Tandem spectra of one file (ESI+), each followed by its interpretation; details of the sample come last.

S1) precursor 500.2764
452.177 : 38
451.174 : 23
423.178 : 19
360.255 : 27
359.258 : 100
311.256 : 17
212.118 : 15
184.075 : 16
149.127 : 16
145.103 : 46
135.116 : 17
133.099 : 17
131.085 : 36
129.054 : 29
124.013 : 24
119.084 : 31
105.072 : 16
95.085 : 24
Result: Fragment formulas: 359.258 C23H35O3+, 131.085 C10H11+, 119.084 C9H11+. Tentative composition C25H43NO7P+. Retention time: 308 s.

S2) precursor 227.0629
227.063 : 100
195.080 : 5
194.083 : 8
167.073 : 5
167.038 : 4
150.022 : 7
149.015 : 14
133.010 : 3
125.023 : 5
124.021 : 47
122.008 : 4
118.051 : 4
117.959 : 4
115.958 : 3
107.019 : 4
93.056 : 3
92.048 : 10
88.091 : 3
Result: Main product ions: 149.015 C7H5N2S+, 133.010 C8H5S+, 124.021 C6H6NS+, 92.048 C6H6N+. Tentative composition C13H11N2S+. Estimated probability 0.56. Retention time: 284 s.
Chance of each structure for C13H10N2S [M+H]+: N-phenyl-1,3-benzothiazol-2-amine, c1ccc(Nc2nc3ccccc3s2)cc1 (0.35); not listed (0.65)

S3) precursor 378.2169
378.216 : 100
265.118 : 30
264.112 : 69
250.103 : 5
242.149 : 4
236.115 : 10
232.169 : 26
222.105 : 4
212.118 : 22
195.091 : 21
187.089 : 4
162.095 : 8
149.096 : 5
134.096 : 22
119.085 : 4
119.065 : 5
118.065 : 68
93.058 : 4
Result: Fragment formulas: 264.112 C16H14N3O+, 118.065 C8H8N+. Ion C23H28N3O2+, likely [M+H]+ of C23H27N3O2; structure open. Estimated probability 0.75. Retention time: 242 s.

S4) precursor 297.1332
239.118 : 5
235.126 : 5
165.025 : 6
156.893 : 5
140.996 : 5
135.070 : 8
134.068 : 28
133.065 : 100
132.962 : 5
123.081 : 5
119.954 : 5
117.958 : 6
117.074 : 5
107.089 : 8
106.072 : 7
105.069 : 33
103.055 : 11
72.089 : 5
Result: Assigned ions: 133.065 C9H9O+, 123.081 C8H11O+, 105.069 C8H9+. Tentative composition C15H21O6+. Estimated probability 0.52. Retention time: 272 s.

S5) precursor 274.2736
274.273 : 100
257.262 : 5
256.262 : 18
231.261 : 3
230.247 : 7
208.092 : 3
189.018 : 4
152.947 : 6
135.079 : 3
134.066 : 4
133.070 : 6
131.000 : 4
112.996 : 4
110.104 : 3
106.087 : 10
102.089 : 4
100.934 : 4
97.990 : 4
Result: Fragment formulas: 256.262 C16H34NO+, 106.087 C4H12NO2+. The ion is C16H36NO2+. Retention time: 250 s.

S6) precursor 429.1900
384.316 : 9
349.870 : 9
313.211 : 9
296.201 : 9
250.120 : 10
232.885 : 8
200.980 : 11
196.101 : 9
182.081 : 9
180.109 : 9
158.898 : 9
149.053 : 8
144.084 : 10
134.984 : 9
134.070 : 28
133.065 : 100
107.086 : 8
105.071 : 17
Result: Tentative composition C24H29O7+. This scan alone may not settle the call. Estimated probability 0.78. Retention time: 266 s.

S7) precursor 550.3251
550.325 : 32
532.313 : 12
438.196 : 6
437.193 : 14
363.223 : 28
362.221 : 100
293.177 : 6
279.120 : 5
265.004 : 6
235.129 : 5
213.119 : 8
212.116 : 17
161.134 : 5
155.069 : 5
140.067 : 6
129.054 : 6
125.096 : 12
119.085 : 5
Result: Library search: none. No formula scored well. Mass differences fit H2O to 532.313. Low-mass fragments fit 125.096 C8H13O+, 119.085 C9H11+. Retention time: 301 s.

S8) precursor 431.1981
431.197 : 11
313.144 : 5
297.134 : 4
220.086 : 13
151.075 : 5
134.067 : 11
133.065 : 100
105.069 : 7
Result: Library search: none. Tentative formulas, best first: C23H31N2O4S+ (94% of fragment height). Low-mass fragments fit 105.069 C8H9+. Retention time: 271 s.

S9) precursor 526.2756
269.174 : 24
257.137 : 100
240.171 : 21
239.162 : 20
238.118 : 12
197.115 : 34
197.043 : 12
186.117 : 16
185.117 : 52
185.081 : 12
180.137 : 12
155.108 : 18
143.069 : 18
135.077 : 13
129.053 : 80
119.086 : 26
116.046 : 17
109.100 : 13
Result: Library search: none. No formula scored well. Retention time: 294 s.

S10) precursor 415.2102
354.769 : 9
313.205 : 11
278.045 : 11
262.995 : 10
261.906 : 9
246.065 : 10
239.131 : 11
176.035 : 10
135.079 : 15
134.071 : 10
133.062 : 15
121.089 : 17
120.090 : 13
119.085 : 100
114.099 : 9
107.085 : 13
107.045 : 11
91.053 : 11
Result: Fragment formulas: 135.079 C9H11O+, 119.085 C9H11+, 107.085 C8H11+, 91.053 C7H7+. Tentative composition C24H31O6+. Estimated probability 0.85. Retention time: 281 s.

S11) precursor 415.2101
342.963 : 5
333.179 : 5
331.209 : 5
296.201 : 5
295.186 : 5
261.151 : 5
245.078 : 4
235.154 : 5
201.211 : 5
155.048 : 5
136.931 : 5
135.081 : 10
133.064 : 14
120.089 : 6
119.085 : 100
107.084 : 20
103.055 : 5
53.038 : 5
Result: Fragment formulas: 235.154 C11H23O5+, 133.064 C9H9O+, 119.085 C9H11+, 107.084 C8H11+. Ion C24H31O6+, likely [M+H]+ of C24H30O6; structure open. Estimated probability 0.77. Retention time: 279 s.
Chance of each structure: COCC(Cc1ccc(OC)c(OC)c1)C(COC)Cc1cc(OC)c2c(c1)OCO2 as [M+H-H2O]+ (0.15); Dimethyldibenzylidene sorbitol, Cc1ccc(C2OC3COC(c4ccc(C)c(C)c4)OC3C(C(O)CO)O2)cc1C as [M+H]+ (0.15); not listed (0.70)

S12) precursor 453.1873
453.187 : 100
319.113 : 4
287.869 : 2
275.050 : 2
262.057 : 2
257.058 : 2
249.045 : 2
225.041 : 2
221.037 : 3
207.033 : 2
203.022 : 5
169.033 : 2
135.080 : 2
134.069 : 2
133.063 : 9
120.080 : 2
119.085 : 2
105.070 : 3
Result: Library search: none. No formula scored well. Low-mass fragments fit 135.080 C9H11O+, 119.085 C9H11+, 105.070 C8H9+. Retention time: 271 s.

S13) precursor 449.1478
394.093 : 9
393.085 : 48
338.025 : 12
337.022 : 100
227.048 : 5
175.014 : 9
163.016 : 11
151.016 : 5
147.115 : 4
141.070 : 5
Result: Tentative composition C19H31O8P2+. This scan alone may not settle the call. Estimated probability 0.70. Retention time: 245 s.
Chance of each structure for C19H30O8P2 [M+H]+: CC(C)(C)c1ccc(OP2(=O)OCC3(COP(=O)(O)OC3)CO2)c(C(C)(C)C)c1 (0.32); not listed (0.68)

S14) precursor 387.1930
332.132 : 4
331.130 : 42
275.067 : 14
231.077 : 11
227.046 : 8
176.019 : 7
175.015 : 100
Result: Fragment formulas: 331.130 C15H24O6P+, 275.067 C11H16O6P+, 175.015 C6H8O4P+. Tentative composition C19H32O6P+. Estimated probability 0.66. Retention time: 292 s.
Chance of each structure for C19H31O6P [M+H]+: CC(C)(C)c1ccc(OP2(=O)OCC(CO)(CO)CO2)c(C(C)(C)C)c1 (in silico) (0.18); not listed (0.82)

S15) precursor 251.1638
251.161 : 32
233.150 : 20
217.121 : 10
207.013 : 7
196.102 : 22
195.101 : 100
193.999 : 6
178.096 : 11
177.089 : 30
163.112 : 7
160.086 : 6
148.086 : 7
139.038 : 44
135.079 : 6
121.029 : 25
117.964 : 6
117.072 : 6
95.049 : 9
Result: Main product ions: 195.101 C11H15O3+, 139.038 C7H7O3+. [M+H]+ of C15H22O3; best candidate, uncertain: 3,5-Di-Tert-Butyl-4-Hydroxybenzoic Acid, CC(C)(C)c1cc(C(=O)O)cc(C(C)(C)C)c1O. Estimated probability 0.68. Retention time: 306 s.
Chance of each structure for C15H22O3 [M+H]+: 3,5-Di-Tert-Butyl-4-Hydroxybenzoic Acid, CC(C)(C)c1cc(C(=O)O)cc(C(C)(C)C)c1O (0.68); not listed (0.32)

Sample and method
Organism or sample type: Homo sapiens
MS platform: maXis
Material: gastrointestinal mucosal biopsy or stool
Method: organic extract, maXis
Project: Human dataset
Keywords: Human, Gastrointestinal tract
MassIVE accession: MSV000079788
